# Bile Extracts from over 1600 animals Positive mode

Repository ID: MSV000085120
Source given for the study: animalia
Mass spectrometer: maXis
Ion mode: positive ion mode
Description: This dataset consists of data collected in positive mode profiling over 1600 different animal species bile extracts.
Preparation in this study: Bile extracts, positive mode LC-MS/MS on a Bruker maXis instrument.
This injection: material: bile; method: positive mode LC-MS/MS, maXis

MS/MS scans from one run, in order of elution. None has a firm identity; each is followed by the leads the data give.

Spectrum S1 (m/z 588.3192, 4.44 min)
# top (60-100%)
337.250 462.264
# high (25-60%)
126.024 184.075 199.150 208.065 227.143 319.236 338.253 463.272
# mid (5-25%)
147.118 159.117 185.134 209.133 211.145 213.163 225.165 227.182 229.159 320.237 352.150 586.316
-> Small ions: 159.117 C12H15+. Tentative formulas, best first: C29H52NO7P2+ (100% of fragment height).

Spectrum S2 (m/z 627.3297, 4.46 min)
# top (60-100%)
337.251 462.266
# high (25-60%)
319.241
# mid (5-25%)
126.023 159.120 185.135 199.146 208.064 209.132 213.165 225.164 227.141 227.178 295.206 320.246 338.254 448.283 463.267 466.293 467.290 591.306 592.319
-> Ion formula probably C31H51N2O9S+.
Assigned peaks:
- 159.120 C9H19S+
- 185.135 C11H21S+
- 199.146 C15H19+
- 208.064 C7H14NO4S+
- 225.164 C17H21+
- 227.141 C16H19O+
- 227.178 C17H23+
- 466.293 C29H40NO4+
- 591.306 C31H47N2O7S+ (loss of 2 H2O)

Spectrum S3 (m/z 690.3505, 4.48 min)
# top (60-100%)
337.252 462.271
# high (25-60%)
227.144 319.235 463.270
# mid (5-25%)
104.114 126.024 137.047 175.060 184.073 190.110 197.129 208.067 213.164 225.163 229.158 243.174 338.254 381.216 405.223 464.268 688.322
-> Likely CC(CCC(=O)NCCS(=O)(=O)O)C1CCC2C3C(O)CC4CC(OC5CC(C(=O)O)C(O)C(O)C5O)CCC4(C)C3CC(O)C12C (C33H55NO12S, [M+H]+).
Possible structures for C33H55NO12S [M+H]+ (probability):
- CC(CCC(=O)NCCS(=O)(=O)O)C1CCC2C3C(O)CC4CC(OC5CC(C(=O)O)C(O)C(O)C5O)CCC4(C)C3CC(O)C12C: 0.70
- none of these: 0.30
Assigned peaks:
- 175.060 C7H11O5+ from *C1CC(C(=O)O)C(O)C(O)C1O
- 213.164 C16H21+
- 225.163 C17H21+
- 229.158 C16H21O+
- 243.174 C17H23O+
- 405.223 C23H33O6+

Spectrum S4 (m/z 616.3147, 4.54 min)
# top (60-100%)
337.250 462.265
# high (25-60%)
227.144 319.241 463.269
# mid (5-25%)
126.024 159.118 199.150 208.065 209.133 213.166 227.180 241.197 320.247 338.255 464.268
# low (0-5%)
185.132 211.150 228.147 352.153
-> C30H50NO10S+; most likely C30H49NO10S as [M+H]+. No structure assigned. Class: Steroids and steroid derivatives.
Possible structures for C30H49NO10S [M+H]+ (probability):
- CC(CCC(=O)NCCS(=O)(=O)O)C1CCC2C3C(O)CC4CC(OC(=O)CCC(=O)O)CCC4(C)C3CC(O)C12C (in silico): 0.16
- none of these: 0.84
Assigned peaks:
- 159.118 C9H19S+
- 185.132 C14H17+
- 199.150 C12H23S+
- 208.065 C7H14NO4S+
- 209.133 C16H17+
- 211.150 C13H23S+
- 213.166 C13H25S+
- 227.180 C17H23+
- 319.241 C24H31+
- 337.250 C24H33O+

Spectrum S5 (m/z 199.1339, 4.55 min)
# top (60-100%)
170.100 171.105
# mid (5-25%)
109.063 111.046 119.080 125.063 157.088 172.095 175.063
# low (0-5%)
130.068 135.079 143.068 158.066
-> The ion is C11H19O3+. A better scan would help confirm this. Some main peaks are unassigned, so the spectrum may be mixed.

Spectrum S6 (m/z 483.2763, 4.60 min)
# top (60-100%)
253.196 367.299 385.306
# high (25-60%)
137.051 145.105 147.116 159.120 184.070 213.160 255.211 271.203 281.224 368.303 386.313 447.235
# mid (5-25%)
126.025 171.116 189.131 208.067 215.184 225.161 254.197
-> Unknown.

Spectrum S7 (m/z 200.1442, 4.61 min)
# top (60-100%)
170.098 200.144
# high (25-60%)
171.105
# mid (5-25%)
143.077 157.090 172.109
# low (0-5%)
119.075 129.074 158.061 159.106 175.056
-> Ion formula probably C14H18N+. The call may need more than this one scan.
Assigned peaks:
- 170.098 C12H12N+ (loss of C2H6)
- 200.144 C14H18N+ precursor

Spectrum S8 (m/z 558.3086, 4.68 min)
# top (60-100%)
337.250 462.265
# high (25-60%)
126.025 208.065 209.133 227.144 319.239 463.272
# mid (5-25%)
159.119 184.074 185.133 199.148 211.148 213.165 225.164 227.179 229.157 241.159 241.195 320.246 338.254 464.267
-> C28H48NO8S+; most likely C28H47NO8S as [M+H]+. No structure assigned.
Assigned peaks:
- 159.119 C9H19S+
- 184.074 C12H10NO+
- 185.133 C14H17+
- 199.148 C15H19+
- 208.065 C7H14NO4S+
- 211.148 C16H19+
- 225.164 C17H21+
- 227.144 C16H19O+
- 227.179 C17H23+
- 229.157 C16H21O+
- 241.159 C17H21O+
- 241.195 C18H25+
- 462.265 C26H40NO4S+ (loss of C2H8O4)

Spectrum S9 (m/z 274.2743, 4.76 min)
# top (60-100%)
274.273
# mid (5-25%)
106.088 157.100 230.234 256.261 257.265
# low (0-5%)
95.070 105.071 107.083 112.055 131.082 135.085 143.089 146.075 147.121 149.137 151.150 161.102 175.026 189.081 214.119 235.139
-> Ion formula probably C16H36NO2+.

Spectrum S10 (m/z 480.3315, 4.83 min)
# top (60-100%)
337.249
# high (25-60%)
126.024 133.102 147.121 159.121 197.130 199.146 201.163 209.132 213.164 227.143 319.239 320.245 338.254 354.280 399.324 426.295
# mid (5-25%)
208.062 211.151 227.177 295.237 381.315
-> [M+H]+ of C27H45NO6; probably Ala-CA, CC(NC(=O)CCC(C)C1CCC2C3C(O)CC4CC(O)CCC4(C)C3CC(O)C12C)C(=O)O or a near isomer. Class: Steroids and steroid derivatives.
Possible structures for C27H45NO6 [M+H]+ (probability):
- Ala-CA, CC(NC(=O)CCC(C)C1CCC2C3C(O)CC4CC(O)CCC4(C)C3CC(O)C12C)C(=O)O: 0.26
- CC(CCC(=O)NCCC(=O)O)C1CCC2C3C(O)CC4CC(O)CCC4(C)C3CC(O)C12C: 0.06
- Cholylsarcosine, CC(CCC(=O)N(C)CC(=O)O)C1CCC2C3C(O)CC4CC(O)CCC4(C)C3CC(O)C12C: 0.04
- none of these: 0.64
Assigned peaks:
- 133.102 C10H13+
- 201.163 C15H21+
- 209.132 C16H17+
- 213.164 C16H21+
- 227.143 C16H19O+
- 227.177 C17H23+
- 319.239 C24H31+
- 320.245 C16H34NO5+
- 337.249 C24H33O+
- 354.280 C24H36NO+

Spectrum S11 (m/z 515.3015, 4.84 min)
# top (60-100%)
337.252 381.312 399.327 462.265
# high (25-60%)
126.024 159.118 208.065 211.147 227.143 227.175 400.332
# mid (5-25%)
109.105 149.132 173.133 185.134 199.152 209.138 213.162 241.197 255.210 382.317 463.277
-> [M+H-H2O]+ of C27H48O8S; probably 5b-Cyprinol sulfate, CC(CCCC(CO)COS(=O)(=O)O)C1CCC2C3C(O)CC4CC(O)CCC4(C)C3CC(O)C12C or a near isomer. Class: Steroids and steroid derivatives.
Assigned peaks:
- 149.132 C11H17+
- 173.133 C13H17+
- 185.134 C11H21S+
- 199.152 C12H23S+
- 209.138 C9H21O5+
- 211.147 C16H19+
- 213.162 C16H21+
- 227.143 C16H19O+
- 255.210 C19H27+
- 337.252 C24H33O+
- 399.327 C24H47O2S+

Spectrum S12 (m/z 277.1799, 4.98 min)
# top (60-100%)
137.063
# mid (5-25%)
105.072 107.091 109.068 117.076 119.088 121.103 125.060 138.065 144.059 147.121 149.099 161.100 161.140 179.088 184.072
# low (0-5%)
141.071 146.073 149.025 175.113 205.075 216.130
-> Ion formula probably C17H25O3+. A better scan would help confirm this. Some main peaks are unassigned, so the spectrum may be mixed.

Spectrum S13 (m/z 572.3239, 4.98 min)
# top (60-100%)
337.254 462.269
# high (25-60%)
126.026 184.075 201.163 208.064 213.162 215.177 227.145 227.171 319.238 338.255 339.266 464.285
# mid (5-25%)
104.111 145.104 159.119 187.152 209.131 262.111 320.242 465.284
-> Tentative formulas, best first: C29H50NO8S+ (90% of fragment height).

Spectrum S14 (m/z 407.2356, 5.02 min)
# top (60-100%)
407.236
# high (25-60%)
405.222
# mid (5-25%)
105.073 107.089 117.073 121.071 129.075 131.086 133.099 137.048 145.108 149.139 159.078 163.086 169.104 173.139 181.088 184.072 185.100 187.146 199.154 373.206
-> Small ions: 149.139 C5H17N4O+, 131.086 C10H11+.

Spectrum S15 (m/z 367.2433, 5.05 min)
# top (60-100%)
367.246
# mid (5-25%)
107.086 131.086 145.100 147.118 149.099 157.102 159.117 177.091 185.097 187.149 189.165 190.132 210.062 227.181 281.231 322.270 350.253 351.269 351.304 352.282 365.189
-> Ion formula probably C19H36NaO5+. This ion alone may not settle the call.

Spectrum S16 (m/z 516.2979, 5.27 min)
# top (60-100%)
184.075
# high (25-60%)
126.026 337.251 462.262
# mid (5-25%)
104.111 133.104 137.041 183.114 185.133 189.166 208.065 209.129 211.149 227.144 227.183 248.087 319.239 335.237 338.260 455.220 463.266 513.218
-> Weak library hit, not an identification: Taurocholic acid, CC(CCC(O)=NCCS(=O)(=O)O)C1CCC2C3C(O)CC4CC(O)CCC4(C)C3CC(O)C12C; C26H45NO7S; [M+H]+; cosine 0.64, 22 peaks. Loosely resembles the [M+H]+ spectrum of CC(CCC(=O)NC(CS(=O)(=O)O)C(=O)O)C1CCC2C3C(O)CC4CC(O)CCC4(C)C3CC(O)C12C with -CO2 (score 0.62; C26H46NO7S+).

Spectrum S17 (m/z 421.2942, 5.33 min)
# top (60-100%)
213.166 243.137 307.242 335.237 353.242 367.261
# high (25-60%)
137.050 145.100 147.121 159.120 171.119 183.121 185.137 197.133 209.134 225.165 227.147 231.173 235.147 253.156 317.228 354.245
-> Ion formula probably C25H41O5+. This ion alone may not settle the call. Some main peaks are unassigned, so the spectrum may be mixed.

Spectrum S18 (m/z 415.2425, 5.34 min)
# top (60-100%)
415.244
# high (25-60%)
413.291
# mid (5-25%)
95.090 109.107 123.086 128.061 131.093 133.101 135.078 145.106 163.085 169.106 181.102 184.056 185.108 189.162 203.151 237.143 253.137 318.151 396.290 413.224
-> Ion formula probably C18H40O8P+. This ion alone may not settle the call.

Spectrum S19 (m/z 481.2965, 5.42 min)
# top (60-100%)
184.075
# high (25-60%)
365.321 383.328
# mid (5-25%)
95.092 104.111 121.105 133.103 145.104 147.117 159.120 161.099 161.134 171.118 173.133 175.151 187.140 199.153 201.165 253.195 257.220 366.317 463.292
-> Small ions: 173.133 C13H17+, 147.117 C11H15+.

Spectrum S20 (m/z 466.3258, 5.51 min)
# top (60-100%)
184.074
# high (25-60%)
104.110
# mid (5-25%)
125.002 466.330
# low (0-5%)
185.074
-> A weak lead: LPC O-15:1, C23H48NO6P, [M+H]+.

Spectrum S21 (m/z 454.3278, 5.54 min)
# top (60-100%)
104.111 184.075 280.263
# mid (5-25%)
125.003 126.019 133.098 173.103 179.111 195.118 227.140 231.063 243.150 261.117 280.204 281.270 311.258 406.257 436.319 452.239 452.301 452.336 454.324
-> Ion formula probably C22H49NO6P+.

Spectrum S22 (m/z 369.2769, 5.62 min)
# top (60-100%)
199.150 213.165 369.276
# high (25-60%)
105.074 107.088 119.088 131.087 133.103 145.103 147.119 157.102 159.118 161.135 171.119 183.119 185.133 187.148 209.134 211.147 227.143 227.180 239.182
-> The ion is C25H37O2+. This ion alone may not settle the call.
